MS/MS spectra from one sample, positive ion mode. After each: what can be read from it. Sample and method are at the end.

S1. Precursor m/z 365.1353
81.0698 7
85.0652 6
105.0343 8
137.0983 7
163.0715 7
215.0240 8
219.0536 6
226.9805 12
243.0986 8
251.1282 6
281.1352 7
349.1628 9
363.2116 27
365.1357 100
The ion is C20H22NaO5+. Another ion of the same compound would help confirm this. Elutes at 5.4 min.

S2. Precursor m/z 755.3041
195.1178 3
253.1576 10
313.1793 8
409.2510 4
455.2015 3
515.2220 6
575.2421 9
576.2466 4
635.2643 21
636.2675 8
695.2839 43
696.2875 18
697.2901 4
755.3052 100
Tentative composition C34H52NaO17+. Estimated probability 0.67. Elutes at 5.5 min.
Peak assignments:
- 195.1178: C15H15+
- 455.2015: C24H32NaO7+
- 515.2220: C26H36NaO9+
- 575.2421: C28H40NaO11+ loss of C6H12O6
- 695.2839: C32H48NaO15+ loss of C2H4O2
- 755.3052: precursor

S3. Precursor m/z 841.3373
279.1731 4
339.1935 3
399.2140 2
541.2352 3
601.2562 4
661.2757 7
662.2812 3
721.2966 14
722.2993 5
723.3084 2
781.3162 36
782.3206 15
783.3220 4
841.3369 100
Mass differences fit C2H4O2 to 781.3162, C6H12O6 to 661.2757. Elutes at 5.7 min.

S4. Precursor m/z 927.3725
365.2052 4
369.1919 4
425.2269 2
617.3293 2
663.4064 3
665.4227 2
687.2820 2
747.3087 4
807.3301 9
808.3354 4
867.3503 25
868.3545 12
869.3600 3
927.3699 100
Mass differences fit C2H4O2 to 867.3503, C6H12O6 to 747.3087. Elutes at 5.9 min.

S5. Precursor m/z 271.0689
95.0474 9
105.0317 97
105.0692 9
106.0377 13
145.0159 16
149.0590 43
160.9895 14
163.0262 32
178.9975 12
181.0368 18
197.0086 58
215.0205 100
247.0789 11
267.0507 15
Formula candidates: C9H11N4O6+ 0.09. Elutes at 6.1 min.

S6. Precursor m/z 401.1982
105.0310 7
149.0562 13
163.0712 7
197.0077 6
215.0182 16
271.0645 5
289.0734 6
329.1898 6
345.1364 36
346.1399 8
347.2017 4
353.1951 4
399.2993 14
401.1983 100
Mass differences fit CH4S to 353.1951, C4H8 to 345.1364. Elutes at 6.3 min.

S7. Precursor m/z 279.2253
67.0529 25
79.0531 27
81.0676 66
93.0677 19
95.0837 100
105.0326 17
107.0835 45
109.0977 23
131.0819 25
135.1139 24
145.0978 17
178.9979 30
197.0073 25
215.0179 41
Unassigned. Elutes at 6.5 min.

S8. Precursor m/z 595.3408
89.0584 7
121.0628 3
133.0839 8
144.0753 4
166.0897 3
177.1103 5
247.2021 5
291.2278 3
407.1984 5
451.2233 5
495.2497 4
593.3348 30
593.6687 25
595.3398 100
By mass alone: 144.0753 C5H10N3O2+, 89.0584 C4H9O2+. Elutes at 6.8 min.

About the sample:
Sample origin: Homo sapiens
Instrument: impact
This injection: material: feces; extract: methanol-water (1:1); method: C18 reverse phase, positive ESI, Bruker Maxis Impact; clinical group: type 1 diabetes
Title: SEED Grants - - Fecal
